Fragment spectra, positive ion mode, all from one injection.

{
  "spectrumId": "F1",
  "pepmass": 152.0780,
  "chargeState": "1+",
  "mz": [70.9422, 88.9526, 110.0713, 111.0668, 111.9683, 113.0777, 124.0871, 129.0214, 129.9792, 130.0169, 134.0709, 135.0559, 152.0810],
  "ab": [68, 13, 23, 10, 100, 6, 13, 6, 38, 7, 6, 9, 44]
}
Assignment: Formula: undetermined. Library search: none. tR 4.5 min.

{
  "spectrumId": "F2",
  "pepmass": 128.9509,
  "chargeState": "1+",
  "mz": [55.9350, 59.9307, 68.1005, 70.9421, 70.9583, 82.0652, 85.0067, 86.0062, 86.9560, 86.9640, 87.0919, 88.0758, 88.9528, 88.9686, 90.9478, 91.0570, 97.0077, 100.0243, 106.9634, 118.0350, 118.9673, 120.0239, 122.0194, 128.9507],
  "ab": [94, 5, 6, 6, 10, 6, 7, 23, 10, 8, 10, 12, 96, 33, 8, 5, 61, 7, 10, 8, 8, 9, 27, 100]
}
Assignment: Likely inorganic or metal-containing ion. tR 4.5 min.

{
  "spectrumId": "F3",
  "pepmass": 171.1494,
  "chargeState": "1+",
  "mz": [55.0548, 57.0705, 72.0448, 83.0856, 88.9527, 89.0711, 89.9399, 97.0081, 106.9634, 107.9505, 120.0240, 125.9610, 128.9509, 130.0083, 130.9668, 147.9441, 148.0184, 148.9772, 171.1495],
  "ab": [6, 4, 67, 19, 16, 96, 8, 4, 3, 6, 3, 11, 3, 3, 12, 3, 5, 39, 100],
  "annotation": ["C4H7+", "", "C3H6NO+ (C6H13N lost)", "C6H11+ (C3H8N2O lost)", "", "C3H9N2O+ (C6H10 lost)", "", "", "", "", "", "", "", "", "", "", "", "", "precursor"]
}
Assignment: Ion C9H19N2O+, likely [M+H]+ of C9H18N2O; structure open. tR 4.6 min.
Ranked candidates for C9H18N2O [M+H]+: 3-Cyclohexyl-1,1-dimethylurea, CN(C)C(=O)NC1CCCCC1: 49%; other: 51%

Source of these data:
Instrument: Q Exactive
Run type: blank
Project: SEED - Saliva Dataset
Accession: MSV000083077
